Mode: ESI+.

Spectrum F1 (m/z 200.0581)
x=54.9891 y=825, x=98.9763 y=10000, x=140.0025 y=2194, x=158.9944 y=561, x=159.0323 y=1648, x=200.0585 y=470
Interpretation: Reads as calcium adduct ion (CaC7H14NO3+). Observed at 0.1 min.

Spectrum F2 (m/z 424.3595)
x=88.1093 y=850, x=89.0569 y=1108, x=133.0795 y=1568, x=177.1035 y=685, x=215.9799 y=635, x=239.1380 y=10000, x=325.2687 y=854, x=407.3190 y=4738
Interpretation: Best ion formula, uncertain: C22H50NO6+. This scan alone may not settle the call. Observed at 0.2 min.

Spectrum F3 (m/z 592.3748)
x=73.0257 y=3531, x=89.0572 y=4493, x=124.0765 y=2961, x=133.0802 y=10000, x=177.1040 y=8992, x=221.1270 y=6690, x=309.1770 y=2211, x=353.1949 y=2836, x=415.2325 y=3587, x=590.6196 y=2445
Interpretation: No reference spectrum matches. No confident formula. Low-mass fragments fit 124.0765 C7H10NO+. Observed at 0.3 min.

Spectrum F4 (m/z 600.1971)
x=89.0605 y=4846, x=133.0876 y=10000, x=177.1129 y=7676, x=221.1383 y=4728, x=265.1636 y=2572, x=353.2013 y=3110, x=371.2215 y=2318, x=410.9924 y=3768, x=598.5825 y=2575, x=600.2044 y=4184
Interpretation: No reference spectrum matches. No confident formula. Low-mass fragments fit 89.0605 C4H9O2+. Observed at 0.3 min.

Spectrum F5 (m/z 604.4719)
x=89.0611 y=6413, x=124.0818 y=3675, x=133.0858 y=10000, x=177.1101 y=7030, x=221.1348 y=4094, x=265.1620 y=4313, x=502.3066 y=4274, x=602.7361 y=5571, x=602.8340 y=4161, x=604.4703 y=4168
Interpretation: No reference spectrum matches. No confident formula. Observed at 0.3 min.

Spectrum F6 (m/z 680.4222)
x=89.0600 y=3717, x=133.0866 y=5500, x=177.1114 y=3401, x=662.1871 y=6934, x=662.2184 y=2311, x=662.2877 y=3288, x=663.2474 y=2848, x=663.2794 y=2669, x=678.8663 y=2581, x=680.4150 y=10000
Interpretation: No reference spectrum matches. No confident formula. Low-mass fragments fit 133.0866 C6H13O3+, 89.0600 C4H9O2+. Observed at 0.3 min.

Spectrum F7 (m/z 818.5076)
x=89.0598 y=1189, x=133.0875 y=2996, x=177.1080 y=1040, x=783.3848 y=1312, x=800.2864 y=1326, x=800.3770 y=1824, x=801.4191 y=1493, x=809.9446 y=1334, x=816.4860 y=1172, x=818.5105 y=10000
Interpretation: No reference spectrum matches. No confident formula. Low-mass fragments fit 89.0598 C4H9O2+. Observed at 0.3 min.

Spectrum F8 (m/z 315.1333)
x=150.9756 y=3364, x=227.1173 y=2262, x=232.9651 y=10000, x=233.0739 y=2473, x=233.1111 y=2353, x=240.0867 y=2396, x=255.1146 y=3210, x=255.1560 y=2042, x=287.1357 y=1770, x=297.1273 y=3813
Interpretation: Ion C17H19N2O4+, likely [M+H]+ of C17H18N2O4; structure open. Observed at 0.4 min.

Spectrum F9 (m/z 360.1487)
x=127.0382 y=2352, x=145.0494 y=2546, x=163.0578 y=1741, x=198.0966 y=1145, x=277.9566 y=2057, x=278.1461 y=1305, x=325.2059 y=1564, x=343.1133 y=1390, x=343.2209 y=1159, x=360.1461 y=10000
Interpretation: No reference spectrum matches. No confident formula. Precursor loses C6H10O5 to 198.0966. Observed at 0.4 min.

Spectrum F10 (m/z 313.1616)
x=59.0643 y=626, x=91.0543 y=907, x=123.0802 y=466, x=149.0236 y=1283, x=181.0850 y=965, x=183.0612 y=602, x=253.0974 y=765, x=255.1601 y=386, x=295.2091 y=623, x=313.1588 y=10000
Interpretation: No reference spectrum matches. Candidate ion formulas, none certain: C16H25O6+ 0.18. Low-mass fragments fit 91.0543 C7H7+. Observed at 0.5 min.

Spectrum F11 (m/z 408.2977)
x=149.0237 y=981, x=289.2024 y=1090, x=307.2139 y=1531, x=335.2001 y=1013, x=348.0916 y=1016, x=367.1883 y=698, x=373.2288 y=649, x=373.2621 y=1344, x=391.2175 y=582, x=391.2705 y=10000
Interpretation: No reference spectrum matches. No confident formula. Precursor loses H2O + NH3 to 373.2621. Observed at 0.5 min.

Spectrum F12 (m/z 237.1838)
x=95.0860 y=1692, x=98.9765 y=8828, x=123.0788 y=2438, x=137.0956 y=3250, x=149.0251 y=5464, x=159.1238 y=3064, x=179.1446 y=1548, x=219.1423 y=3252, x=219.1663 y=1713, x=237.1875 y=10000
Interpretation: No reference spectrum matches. No confident formula. Low-mass fragments fit 95.0860 C7H11+. Observed at 0.6 min.

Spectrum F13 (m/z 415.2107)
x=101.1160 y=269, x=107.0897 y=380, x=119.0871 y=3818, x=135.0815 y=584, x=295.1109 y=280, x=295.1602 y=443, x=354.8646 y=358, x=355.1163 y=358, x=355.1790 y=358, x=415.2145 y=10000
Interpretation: Ion C24H31O6+, likely [M+H]+ of C24H30O6; structure open. Observed at 0.6 min.

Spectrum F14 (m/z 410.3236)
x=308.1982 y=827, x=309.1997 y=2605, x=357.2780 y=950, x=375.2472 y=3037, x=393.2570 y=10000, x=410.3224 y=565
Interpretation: Best ion formula, uncertain: C24H44NO4+. This scan alone may not settle the call. Much of the strong signal is not assigned to this ion. Observed at 0.7 min.

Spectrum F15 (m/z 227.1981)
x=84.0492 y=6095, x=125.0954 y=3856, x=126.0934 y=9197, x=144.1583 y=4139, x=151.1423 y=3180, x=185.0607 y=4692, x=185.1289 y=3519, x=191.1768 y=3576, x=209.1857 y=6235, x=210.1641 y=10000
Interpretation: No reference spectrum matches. No confident formula. Precursor loses 2 H2O to 191.1768. Observed at 0.7 min.

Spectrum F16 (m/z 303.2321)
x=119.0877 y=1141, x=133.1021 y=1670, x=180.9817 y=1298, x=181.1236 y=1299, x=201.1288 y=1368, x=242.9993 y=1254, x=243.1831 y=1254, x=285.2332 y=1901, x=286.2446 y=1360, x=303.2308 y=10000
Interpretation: Best ion formula, uncertain: C20H31O2+. Observed at 0.7 min.

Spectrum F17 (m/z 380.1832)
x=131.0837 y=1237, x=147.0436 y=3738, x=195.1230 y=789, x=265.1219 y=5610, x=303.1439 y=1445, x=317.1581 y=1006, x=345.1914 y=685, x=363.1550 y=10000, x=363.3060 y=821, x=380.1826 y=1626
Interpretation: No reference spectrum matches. Candidate ion formulas, none certain: C21H25F3NO2+ 0.52; C18H26N3O6+ 0.19; C21H27NNaO4+ 0.08. If C21H25F3NO2+: fragment formulas: 363.1550 C21H22F3O2+, 265.1219 C16H16F3+, 147.0436 C9H7O2+. Observed at 0.7 min.

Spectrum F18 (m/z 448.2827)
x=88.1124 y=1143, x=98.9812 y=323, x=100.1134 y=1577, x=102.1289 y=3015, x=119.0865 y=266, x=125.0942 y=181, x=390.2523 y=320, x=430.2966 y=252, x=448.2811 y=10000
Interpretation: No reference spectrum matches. No confident formula. Low-mass fragments fit 119.0865 C9H11+, 102.1289 C6H16N+, 88.1124 C5H14N+. Observed at 0.8 min.

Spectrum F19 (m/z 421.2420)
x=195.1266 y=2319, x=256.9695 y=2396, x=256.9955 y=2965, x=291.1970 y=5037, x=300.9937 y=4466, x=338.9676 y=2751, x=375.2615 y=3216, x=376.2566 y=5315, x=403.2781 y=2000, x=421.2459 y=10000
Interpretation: Best ion formula, uncertain: C21H33N4O5+. Another ion of the same compound would help confirm this. Observed at 0.8 min.

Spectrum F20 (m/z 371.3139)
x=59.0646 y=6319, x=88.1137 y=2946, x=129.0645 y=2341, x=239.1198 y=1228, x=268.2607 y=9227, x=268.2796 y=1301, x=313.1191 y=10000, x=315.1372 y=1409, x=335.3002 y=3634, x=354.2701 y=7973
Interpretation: Best ion formula, uncertain: C22H43O4+. The call may need more than this one scan. Observed at 0.9 min.

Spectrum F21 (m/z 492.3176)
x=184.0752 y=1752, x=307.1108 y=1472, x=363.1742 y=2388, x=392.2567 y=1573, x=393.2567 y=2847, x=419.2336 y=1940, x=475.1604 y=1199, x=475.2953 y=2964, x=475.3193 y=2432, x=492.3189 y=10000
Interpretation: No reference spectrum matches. No confident formula. Precursor loses NH3 to 475.2953. Observed at 0.9 min.

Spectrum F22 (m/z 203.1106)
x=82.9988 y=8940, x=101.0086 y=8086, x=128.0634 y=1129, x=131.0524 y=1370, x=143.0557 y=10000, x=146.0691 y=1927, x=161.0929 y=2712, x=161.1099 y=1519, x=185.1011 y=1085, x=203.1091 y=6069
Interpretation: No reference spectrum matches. No confident formula. Precursor loses H2O to 185.1011. Observed at 1.0 min.

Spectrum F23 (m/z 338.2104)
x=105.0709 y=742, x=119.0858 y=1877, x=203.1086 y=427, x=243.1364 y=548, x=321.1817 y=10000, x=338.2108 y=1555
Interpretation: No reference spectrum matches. No confident formula. Low-mass fragments fit 119.0858 C9H11+, 105.0709 C8H9+. Observed at 1.1 min.

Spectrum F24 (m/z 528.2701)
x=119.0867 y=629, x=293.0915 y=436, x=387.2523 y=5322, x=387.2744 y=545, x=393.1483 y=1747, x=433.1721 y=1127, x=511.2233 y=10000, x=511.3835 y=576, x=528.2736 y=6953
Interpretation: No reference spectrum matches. No confident formula. Precursor loses C2H8NO4P to 387.2523. Low-mass fragments fit 119.0867 C9H11+. Observed at 1.1 min.

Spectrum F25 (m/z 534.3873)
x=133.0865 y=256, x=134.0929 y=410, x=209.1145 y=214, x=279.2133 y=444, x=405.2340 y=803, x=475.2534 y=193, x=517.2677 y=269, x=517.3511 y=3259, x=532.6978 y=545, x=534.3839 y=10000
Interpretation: Best ion formula, uncertain: C28H54NO8+. The selected precursor is its M+2 isotope peak. Observed at 1.1 min.

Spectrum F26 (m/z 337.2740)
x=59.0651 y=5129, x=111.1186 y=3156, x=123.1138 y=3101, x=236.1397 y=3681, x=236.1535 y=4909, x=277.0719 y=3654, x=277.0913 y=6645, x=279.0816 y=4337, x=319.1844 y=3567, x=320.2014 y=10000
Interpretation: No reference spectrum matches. No confident formula. Observed at 1.2 min.

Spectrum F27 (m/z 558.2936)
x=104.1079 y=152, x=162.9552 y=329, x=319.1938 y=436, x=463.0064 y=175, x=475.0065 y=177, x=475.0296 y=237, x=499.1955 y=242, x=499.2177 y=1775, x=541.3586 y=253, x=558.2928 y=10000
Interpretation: Best ion formula, uncertain: C26H50KNO7P+. Another ion of the same compound would help confirm this. Observed at 1.2 min.

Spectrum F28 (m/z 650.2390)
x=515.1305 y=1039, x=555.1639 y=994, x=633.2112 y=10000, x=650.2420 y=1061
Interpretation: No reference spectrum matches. Candidate ion formulas, none certain: C26H40N3O16+ 0.25; C38H36NO9+ 0.12. Observed at 1.3 min.

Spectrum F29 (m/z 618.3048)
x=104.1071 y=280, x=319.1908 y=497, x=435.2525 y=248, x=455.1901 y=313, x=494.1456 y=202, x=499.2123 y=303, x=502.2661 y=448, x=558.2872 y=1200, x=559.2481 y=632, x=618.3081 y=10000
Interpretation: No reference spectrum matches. No confident formula. Precursor loses C2H4O2 to 558.2872. Low-mass fragments fit 104.1071 C5H14NO+. Observed at 1.3 min.

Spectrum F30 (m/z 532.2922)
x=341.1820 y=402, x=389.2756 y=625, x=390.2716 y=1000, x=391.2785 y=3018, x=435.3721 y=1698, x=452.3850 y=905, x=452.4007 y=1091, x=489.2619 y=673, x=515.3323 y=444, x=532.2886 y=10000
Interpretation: Best ion formula, uncertain: C26H45NO8P+. The selected precursor is its M+2 isotope peak. Observed at 1.4 min.

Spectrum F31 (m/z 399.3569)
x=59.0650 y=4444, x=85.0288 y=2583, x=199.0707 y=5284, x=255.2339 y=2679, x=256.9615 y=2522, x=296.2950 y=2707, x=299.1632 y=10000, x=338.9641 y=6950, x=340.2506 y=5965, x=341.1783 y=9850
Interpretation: Best ion formula, uncertain: C23H47N2O3+. The call may need more than this one scan. Observed at 1.4 min.

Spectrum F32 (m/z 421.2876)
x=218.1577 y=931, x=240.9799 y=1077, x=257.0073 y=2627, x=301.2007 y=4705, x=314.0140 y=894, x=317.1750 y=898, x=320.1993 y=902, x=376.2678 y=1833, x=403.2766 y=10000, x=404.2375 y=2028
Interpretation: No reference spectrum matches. No confident formula. Precursor loses CH3NO to 376.2678. Observed at 1.4 min.

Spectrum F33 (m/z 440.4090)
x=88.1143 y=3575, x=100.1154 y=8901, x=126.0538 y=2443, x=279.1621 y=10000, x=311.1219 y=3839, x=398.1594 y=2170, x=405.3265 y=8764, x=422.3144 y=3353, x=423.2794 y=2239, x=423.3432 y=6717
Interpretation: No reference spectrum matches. No confident formula. Observed at 1.4 min.

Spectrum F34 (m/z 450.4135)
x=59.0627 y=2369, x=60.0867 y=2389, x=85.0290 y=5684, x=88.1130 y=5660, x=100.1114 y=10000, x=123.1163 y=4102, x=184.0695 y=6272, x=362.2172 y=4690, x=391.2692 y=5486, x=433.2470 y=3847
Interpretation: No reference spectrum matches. No confident formula. Low-mass fragments fit 123.1163 C9H15+, 100.1114 C6H14N+, 88.1130 C5H14N+, 85.0290 C4H5O2+. Observed at 1.5 min.

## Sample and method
Source: Mus musculus
Study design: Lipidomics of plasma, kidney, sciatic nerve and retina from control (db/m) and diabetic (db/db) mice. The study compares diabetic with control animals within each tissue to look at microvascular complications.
Genotype: db/db
Enos background: +/+
Health: diabetic
Material: kidney
Project: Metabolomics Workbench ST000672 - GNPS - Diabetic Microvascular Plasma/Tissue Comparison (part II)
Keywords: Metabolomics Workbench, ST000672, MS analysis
